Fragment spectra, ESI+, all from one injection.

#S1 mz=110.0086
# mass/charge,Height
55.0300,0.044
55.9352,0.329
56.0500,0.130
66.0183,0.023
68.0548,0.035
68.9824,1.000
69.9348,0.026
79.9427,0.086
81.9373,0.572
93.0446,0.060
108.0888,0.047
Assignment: Reads as inorganic or metal-containing ion.

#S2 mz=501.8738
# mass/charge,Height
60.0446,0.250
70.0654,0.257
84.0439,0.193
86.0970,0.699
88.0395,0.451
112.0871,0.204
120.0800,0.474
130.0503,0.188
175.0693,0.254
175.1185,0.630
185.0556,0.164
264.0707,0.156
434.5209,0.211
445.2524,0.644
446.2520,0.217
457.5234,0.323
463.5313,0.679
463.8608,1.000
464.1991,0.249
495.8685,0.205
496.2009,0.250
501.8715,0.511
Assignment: By mass alone: 130.0503 C5H8NO3+, 88.0395 C3H6NO2+, 86.0970 C5H12N+, 84.0439 C4H6NO+, 70.0654 C4H8N+, 60.0446 C2H6NO+. Commonly read as 86.0970 (leucine or isoleucine immonium), 84.0439 (glutamate or glutamine fragment), 70.0654 (proline immonium), though other structures fit. No confident formula. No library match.

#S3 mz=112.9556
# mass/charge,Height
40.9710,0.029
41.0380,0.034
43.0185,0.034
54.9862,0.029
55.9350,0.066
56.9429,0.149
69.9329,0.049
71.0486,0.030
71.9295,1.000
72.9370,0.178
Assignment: Reads as inorganic or metal-containing ion.

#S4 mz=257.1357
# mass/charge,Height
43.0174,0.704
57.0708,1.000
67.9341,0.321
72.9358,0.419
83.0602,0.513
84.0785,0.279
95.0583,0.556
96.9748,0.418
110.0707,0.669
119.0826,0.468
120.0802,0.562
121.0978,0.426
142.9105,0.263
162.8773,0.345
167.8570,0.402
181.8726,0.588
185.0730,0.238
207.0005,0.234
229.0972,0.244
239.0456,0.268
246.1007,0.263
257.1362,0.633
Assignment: By mass alone: 120.0802 C8H10N+, 83.0602 C4H7N2+, 57.0708 C4H9+, 43.0174 C2H3O+. Commonly read as 120.0802 (phenylalanine immonium), though other structures fit. No confident formula. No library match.

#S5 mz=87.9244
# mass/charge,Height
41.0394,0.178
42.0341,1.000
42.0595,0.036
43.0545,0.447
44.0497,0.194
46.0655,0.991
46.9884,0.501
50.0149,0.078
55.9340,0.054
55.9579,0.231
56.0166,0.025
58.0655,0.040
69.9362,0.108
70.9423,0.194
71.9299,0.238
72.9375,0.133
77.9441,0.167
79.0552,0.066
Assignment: Reads as inorganic or metal-containing ion. A better scan would help confirm this.

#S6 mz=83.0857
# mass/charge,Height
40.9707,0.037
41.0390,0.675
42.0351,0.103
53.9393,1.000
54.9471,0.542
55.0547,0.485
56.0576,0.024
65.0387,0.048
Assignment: Tentative composition C6H11+. This spectrum alone may not be enough to confirm it.

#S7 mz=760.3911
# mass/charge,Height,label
70.0656,0.120,C4H8N+
86.0942,0.040,
104.0537,0.045,C4H10NS+
183.1466,0.074,
211.1420,0.159,
217.0804,0.085,
217.1372,0.078,C10H21N2OS+
316.1659,0.101,
340.1878,0.105,
411.2137,0.052,
427.2121,0.037,
445.2274,1.000,
446.2298,0.113,
498.3096,0.035,
513.2937,0.044,
516.2639,0.205,
526.3077,0.044,
535.2722,0.034,
606.7026,0.038,
655.3480,0.202,
742.3819,0.061,C33H56N7O10S+ (loss of H2O)
760.3927,0.852,precursor
Assignment: Tentative composition C33H58N7O11S+.

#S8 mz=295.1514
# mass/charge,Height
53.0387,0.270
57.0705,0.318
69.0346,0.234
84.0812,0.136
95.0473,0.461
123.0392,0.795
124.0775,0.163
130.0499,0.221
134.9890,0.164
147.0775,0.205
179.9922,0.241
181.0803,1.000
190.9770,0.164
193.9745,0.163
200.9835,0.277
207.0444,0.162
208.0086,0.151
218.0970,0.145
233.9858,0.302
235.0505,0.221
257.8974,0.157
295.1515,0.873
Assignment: By mass alone: 130.0499 C5H8NO3+, 84.0812 C5H10N+, 69.0346 C4H5O+, 57.0705 C4H9+, 53.0387 C4H5+. No confident formula. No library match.

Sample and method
Organism or sample type: Homo sapiens
Mass spectrometer: 6545 Q-TOF LC/MS
Dataset: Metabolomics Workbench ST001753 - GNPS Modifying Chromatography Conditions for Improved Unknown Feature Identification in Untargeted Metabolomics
